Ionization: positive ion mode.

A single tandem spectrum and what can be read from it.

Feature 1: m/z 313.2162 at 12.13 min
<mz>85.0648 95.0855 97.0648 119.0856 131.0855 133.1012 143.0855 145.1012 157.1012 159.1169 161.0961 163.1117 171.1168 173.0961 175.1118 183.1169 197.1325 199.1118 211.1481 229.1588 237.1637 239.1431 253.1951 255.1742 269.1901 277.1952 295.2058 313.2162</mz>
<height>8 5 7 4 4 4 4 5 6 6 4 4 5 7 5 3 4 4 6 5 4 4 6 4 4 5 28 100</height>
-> [M+H]+ of C21H28O2; best candidate, uncertain: dydrogesterone, CC(=O)C1CCC2C3C=CC4=CC(=O)CCC4(C)C3CCC12C. Class: Steroids and steroid derivatives.
Assigned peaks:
313.2162 = C21H29O2+ precursor
295.2058 = C21H27O+ loss of H2O
277.1952 = C21H25+ loss of 2 H2O
269.1901 = C19H25O+ loss of C2H4O
255.1742 = C18H23O+ loss of C3H6O
253.1951 = C19H25+ loss of C2H4O2
239.1431 = C17H19O+ loss of C4H10O
237.1637 = C18H21+ loss of C3H8O2
229.1588 = C16H21O+ loss of C5H8O
211.1481 = C16H19+
199.1118 = C14H15O+
197.1325 = C15H17+
183.1169 = C14H15+
175.1118 = C12H15O+
173.0961 = C12H13O+
171.1168 = C13H15+
163.1117 = C11H15O+
161.0961 = C11H13O+
159.1169 = C12H15+
157.1012 = C12H13+
145.1012 = C11H13+
143.0855 = C11H11+
133.1012 = C10H13+
131.0855 = C10H11+
119.0856 = C9H11+
97.0648 = C6H9O+
95.0855 = C7H11+
85.0648 = C5H9O+
Candidates, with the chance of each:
0.55 dydrogesterone, CC(=O)C1CCC2C3C=CC4=CC(=O)CCC4(C)C3CCC12C as [M+H]+
0.04 6beta-hydroxyprogesterone, CC(=O)C1CCC2C3CC(O)C4=CC(=O)CCC4(C)C3CCC12C as [M+H-H2O]+
0.41 none of these
